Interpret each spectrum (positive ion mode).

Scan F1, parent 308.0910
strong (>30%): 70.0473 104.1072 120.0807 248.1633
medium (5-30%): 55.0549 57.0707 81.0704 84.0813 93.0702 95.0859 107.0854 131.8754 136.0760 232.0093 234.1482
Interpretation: By mass alone: 104.1072 C5H14NO+, 95.0859 C7H11+, 93.0702 C7H9+, 84.0813 C5H10N+, 81.0704 C6H9+, 57.0707 C4H9+, 55.0549 C4H7+. Often a marker: 104.1072 (choline), 84.0813 (lysine or pipecolate immonium); isomers are possible. No formula scored well. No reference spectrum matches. tR 4.0 min.

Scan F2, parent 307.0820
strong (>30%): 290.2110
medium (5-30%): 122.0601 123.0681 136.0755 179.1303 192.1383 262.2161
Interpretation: Best ion formula, uncertain: C16H11N4O3+. A better scan would help confirm this. tR 4.0 min.

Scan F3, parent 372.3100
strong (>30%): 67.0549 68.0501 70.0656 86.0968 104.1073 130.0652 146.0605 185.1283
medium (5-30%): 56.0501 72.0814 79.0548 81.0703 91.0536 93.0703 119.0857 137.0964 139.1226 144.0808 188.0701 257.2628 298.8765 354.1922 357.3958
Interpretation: Ion formula C21H42NO4+; adduct and structure open. A better scan would help confirm this. Confidence 0.92. tR 4.1 min.
Assigned peaks: 56.0501 C3H6N+; 67.0549 C5H7+; 68.0501 C4H6N+; 70.0656 C4H8N+; 72.0814 C4H10N+; 79.0548 C6H7+; 81.0703 C6H9+; 86.0968 C5H12N+; 91.0536 C7H7+; 93.0703 C7H9+; 104.1073 C5H14NO+; 119.0857 C9H11+; 130.0652 C9H8N+; 137.0964 C9H13O+; 144.0808 C10H10N+

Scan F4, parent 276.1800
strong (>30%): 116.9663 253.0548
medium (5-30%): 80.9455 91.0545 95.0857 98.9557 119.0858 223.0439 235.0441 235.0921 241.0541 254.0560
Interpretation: By mass alone: 119.0858 C9H11+, 95.0857 C7H11+, 91.0545 C7H7+. No formula scored well. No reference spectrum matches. tR 4.1 min.

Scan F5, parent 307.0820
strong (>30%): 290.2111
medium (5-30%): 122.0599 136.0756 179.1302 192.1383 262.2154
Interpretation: Best ion formula, uncertain: C16H11N4O3+. A better scan would help confirm this. tR 4.1 min.

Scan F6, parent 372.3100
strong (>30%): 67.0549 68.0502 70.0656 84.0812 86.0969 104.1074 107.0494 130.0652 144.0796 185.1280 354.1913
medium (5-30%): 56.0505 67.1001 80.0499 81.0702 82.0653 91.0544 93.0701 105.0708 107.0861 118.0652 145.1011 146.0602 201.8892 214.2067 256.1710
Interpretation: Ion formula C21H42NO4+; adduct and structure open. Likely class: Fatty Acyls. A better scan would help confirm this. Confidence 0.93. tR 4.1 min.
Assigned peaks: 56.0505 C3H6N+; 67.0549 C5H7+; 68.0502 C4H6N+; 70.0656 C4H8N+; 80.0499 C5H6N+; 81.0702 C6H9+; 82.0653 C5H8N+; 84.0812 C5H10N+; 86.0969 C5H12N+; 91.0544 C7H7+; 93.0701 C7H9+; 104.1074 C5H14NO+; 105.0708 C8H9+; 107.0494 C7H7O+; 107.0861 C8H11+; 118.0652 C8H8N+; 130.0652 C9H8N+; 145.1011 C11H13+

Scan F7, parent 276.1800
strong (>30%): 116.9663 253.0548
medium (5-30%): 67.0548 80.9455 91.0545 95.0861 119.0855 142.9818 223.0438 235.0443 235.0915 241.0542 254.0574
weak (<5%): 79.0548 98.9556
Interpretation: Best ion formula, uncertain: C13H26NO5+. The call may need more than this one scan. Much of the strong signal is not assigned to this ion. tR 4.1 min.

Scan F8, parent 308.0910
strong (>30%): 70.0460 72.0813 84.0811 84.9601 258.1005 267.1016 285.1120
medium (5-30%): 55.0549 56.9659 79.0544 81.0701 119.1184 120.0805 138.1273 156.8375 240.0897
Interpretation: By mass alone: 119.1184 C5H15N2O+, 84.0811 C5H10N+, 81.0701 C6H9+, 79.0544 C6H7+, 72.0813 C4H10N+, 55.0549 C4H7+. Often a marker: 84.0811 (lysine or pipecolate immonium); isomers are possible. No formula scored well. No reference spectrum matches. tR 4.1 min.

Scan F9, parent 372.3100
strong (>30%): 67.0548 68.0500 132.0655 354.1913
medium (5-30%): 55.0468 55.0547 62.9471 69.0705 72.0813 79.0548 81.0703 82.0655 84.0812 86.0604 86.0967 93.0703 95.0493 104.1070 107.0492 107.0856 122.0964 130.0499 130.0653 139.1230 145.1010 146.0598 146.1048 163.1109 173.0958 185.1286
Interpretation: Best ion formula, uncertain: C21H42NO4+. A better scan would help confirm this. Confidence 0.89. tR 4.1 min.
Assigned peaks: 55.0547 C4H7+; 67.0548 C5H7+; 68.0500 C4H6N+; 69.0705 C5H9+; 72.0813 C4H10N+; 79.0548 C6H7+; 81.0703 C6H9+; 82.0655 C5H8N+; 84.0812 C5H10N+; 86.0604 C4H8NO+; 86.0967 C5H12N+; 93.0703 C7H9+; 95.0493 C6H7O+; 104.1070 C5H14NO+; 107.0492 C7H7O+; 107.0856 C8H11+; 122.0964 C8H12N+; 130.0499 C5H8NO3+; 130.0653 C9H8N+; 132.0655 C5H10NO3+; 145.1010 C11H13+; 163.1109 C11H15O+; 173.0958 C12H13O+

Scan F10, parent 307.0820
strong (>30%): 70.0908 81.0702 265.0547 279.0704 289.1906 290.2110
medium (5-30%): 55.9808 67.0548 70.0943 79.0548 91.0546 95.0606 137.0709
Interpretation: Ion formula C16H11N4O3+; adduct and structure open. A better scan would help confirm this. tR 4.1 min.

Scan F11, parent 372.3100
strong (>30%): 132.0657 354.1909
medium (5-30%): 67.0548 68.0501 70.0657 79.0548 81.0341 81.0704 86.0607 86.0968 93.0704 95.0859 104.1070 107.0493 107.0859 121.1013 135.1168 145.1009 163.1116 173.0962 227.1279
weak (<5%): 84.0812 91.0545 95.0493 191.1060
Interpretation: Best ion formula, uncertain: C21H42NO4+. A better scan would help confirm this. Confidence 0.89. tR 4.1 min.
Assigned peaks: 67.0548 C5H7+; 68.0501 C4H6N+; 70.0657 C4H8N+; 79.0548 C6H7+; 81.0341 C5H5O+; 81.0704 C6H9+; 84.0812 C5H10N+; 86.0607 C4H8NO+; 86.0968 C5H12N+; 91.0545 C7H7+; 93.0704 C7H9+; 95.0493 C6H7O+; 95.0859 C7H11+; 104.1070 C5H14NO+; 107.0493 C7H7O+; 107.0859 C8H11+; 121.1013 C9H13+; 132.0657 C5H10NO3+; 135.1168 C10H15+; 145.1009 C11H13+; 163.1116 C11H15O+; 173.0962 C12H13O+; 191.1060 C12H15O2+

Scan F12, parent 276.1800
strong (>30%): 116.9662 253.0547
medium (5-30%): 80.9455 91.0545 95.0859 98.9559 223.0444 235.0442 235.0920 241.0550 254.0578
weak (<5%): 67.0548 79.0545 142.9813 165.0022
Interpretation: By mass alone: 95.0859 C7H11+, 91.0545 C7H7+. No formula scored well. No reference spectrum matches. tR 4.1 min.

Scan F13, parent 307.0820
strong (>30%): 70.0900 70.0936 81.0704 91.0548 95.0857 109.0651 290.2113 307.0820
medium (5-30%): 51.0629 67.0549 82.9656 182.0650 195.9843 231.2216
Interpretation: Ion formula C16H11N4O3+; adduct and structure open. A better scan would help confirm this. tR 4.1 min.

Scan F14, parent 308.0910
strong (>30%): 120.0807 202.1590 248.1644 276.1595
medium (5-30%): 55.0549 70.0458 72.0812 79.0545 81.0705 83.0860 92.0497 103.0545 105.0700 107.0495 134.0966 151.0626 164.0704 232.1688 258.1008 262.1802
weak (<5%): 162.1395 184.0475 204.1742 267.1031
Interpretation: By mass alone: 134.0966 C9H12N+, 105.0700 C8H9+, 103.0545 C8H7+, 92.0497 C6H6N+, 83.0860 C6H11+, 81.0705 C6H9+, 79.0545 C6H7+, 72.0812 C4H10N+, 55.0549 C4H7+. No formula scored well. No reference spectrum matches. tR 4.1 min.

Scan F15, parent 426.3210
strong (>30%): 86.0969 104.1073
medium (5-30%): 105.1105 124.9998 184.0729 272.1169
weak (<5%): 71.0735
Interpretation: By mass alone: 104.1073 C5H14NO+, 86.0969 C5H12N+. Often a marker: 104.1073 (choline); isomers are possible. Candidate ion formulas, none certain: C24H44NO5+ (score 0.37, explains 65%). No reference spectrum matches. tR 4.1 min.

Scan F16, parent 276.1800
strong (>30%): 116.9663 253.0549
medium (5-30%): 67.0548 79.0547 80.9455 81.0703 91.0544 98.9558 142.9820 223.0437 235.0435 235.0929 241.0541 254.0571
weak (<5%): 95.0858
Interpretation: By mass alone: 91.0544 C7H7+, 81.0703 C6H9+, 79.0547 C6H7+, 67.0548 C5H7+. No formula scored well. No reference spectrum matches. tR 4.1 min.

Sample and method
Sample origin: Papio
MS platform: Q Exactive
Preparation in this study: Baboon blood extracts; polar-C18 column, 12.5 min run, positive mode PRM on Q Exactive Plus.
Material: blood
Method: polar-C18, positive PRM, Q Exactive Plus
Title: Massive UTEP BB Pos PRM 04192019
Repository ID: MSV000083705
